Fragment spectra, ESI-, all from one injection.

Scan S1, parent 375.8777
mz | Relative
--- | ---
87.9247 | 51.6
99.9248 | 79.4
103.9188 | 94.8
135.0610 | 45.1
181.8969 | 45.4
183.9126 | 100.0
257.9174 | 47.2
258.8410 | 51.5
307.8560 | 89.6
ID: Likely inorganic or metal-containing ion. The spectrum may be mixed. tR 2.0 min. Energy setting: 40.

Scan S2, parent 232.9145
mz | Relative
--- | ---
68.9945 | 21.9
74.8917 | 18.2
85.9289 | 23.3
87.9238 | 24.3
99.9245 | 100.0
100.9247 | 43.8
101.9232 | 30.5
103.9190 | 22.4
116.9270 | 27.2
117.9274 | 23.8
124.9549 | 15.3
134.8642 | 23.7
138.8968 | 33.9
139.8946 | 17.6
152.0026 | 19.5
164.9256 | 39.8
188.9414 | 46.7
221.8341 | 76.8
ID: Likely inorganic or metal-containing ion. The spectrum may be mixed. tR 2.0 min. Energy setting: 40.

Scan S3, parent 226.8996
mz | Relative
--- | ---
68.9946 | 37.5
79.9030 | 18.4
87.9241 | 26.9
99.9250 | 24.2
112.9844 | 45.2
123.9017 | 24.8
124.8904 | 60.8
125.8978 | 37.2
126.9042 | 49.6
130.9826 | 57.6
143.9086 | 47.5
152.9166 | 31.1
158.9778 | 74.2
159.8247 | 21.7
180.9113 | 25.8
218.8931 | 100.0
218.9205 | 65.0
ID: Likely inorganic or metal-containing ion. The spectrum may be mixed. tR 2.0 min. Energy setting: 40.

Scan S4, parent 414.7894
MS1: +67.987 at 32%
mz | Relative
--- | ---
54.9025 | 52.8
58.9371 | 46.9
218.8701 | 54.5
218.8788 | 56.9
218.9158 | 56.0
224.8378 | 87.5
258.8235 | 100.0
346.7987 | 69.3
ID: Likely inorganic or metal-containing ion. tR 2.0 min. Energy setting: 40.

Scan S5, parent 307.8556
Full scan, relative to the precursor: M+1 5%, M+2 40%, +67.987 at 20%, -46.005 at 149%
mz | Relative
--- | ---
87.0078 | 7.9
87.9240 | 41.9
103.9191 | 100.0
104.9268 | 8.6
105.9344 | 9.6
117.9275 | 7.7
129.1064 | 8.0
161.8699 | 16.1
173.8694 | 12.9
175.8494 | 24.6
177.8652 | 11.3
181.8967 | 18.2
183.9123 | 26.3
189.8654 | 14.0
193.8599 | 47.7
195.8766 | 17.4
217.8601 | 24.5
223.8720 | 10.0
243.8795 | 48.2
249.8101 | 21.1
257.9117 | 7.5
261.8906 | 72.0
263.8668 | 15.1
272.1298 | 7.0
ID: Likely inorganic or metal-containing ion. tR 2.0 min. Energy setting: 40.

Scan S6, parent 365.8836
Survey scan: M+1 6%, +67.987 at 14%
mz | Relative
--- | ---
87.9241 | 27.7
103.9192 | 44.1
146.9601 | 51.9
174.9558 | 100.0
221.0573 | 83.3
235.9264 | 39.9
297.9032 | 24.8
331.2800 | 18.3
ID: Likely inorganic or metal-containing ion. tR 2.0 min. Energy setting: 40.

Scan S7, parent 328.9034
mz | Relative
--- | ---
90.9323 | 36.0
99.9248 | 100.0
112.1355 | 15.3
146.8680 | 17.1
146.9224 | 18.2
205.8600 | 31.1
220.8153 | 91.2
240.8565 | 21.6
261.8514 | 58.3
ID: Likely inorganic or metal-containing ion. tR 2.0 min. Energy setting: 40.

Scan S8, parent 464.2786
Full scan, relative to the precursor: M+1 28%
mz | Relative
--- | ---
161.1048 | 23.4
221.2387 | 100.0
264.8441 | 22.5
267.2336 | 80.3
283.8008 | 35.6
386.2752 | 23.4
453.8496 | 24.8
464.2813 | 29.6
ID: Best ion formula, uncertain: C22H43NO7P-. Some main peaks are unassigned, so the spectrum may be mixed. tR 2.0 min. Energy setting: 40.

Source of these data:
Source: Edwardsiella tarda
MS platform: Agilent 6470A
Time: 5 h
Treatment: exogenous L-arginine
Strain: ATCC 15947
Material: Bacterial cells
Medium: M9 minimal medium
Sample: sample source: Wild-type
Title: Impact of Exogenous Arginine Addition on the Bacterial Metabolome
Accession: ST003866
